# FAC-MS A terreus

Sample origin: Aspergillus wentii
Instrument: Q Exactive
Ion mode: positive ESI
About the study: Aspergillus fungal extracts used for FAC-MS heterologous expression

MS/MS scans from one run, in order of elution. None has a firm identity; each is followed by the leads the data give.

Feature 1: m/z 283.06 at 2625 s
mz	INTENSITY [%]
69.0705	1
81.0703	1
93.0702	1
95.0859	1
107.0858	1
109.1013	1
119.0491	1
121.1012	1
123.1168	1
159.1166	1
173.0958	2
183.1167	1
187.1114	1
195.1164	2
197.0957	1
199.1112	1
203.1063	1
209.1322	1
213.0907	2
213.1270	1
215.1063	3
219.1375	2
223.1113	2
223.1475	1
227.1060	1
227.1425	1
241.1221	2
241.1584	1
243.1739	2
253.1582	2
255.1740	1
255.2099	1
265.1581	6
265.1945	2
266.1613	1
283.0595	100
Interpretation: Fragments with one fitting formula: 95.0859 C7H11+, 93.0702 C7H9+.

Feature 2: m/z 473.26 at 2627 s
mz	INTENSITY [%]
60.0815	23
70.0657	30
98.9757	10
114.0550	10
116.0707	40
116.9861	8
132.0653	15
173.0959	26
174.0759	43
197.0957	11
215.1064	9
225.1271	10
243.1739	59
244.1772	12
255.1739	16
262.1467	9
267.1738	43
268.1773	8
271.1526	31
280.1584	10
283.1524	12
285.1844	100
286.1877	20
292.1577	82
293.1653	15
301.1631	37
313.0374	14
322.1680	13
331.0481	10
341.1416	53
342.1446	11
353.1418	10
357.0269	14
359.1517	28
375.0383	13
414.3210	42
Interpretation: Fragments with one fitting formula: 174.0759 C7H12NO4+, 132.0653 C5H10NO3+, 116.0707 C5H10NO2+, 114.0550 C5H8NO2+.

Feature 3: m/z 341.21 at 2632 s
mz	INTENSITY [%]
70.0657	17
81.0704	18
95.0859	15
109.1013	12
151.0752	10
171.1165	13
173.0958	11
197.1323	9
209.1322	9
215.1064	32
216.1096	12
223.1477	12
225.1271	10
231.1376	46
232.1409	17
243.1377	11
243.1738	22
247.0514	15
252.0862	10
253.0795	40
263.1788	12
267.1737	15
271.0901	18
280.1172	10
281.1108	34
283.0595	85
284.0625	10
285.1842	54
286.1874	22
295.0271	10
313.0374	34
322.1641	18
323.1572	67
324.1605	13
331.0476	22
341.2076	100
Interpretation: Fragments with one fitting formula: 171.1165 C13H15+, 151.0752 C9H11O2+, 109.1013 C8H13+, 95.0859 C7H11+.

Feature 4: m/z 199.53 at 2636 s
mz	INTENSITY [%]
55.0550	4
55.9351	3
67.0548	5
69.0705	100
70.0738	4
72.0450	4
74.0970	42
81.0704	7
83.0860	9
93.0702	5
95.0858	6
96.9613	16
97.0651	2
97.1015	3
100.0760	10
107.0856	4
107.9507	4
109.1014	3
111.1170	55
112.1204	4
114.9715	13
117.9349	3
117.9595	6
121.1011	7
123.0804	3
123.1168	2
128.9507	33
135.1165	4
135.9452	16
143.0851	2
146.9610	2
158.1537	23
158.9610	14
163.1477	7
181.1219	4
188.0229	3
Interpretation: Unknown.

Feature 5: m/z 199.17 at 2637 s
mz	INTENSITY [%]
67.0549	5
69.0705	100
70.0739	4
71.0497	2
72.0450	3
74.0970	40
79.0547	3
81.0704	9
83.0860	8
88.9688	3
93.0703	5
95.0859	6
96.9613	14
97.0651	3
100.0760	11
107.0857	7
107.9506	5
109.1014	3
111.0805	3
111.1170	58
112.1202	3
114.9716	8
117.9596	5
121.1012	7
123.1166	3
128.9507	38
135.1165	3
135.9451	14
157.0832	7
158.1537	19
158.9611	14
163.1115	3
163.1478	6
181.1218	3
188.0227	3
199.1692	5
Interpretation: Fragments with one fitting formula: 111.1170 C8H15+, 95.0859 C7H11+.

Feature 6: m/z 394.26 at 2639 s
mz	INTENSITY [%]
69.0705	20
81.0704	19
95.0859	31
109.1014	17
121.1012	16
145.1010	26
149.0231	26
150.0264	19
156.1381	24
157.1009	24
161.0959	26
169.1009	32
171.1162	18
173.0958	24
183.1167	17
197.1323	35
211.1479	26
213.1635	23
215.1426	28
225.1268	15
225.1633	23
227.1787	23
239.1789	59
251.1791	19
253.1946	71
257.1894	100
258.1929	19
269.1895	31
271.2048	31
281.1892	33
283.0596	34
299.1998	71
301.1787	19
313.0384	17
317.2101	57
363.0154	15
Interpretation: Fragments with one fitting formula: 171.1162 C13H15+, 169.1009 C13H13+, 157.1009 C12H13+, 156.1381 C9H18NO+, 145.1010 C11H13+, 109.1014 C8H13+, 95.0859 C7H11+.

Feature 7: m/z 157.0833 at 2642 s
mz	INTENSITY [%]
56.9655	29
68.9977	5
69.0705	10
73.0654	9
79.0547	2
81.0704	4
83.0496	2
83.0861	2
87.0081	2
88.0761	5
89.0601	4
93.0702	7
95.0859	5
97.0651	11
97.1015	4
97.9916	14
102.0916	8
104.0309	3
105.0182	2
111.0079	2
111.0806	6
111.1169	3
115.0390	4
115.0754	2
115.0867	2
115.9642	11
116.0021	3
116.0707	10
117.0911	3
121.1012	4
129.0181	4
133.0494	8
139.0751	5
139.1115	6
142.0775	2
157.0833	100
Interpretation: Fragments with one fitting formula: 117.0911 C6H13O2+, 116.0707 C5H10NO2+, 115.0867 C5H11N2O+, 115.0754 C6H11O2+, 88.0761 C4H10NO+.

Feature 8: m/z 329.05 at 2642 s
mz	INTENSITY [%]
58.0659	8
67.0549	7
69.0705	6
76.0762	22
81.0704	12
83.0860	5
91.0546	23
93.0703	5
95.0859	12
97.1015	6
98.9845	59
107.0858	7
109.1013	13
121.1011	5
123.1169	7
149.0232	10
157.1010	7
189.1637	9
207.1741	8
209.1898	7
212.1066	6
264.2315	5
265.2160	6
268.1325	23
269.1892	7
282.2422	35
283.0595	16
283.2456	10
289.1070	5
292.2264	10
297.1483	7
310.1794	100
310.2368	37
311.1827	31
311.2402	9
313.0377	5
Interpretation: Fragments with one fitting formula: 123.1169 C9H15+, 109.1013 C8H13+, 107.0858 C8H11+, 97.1015 C7H13+, 95.0859 C7H11+.
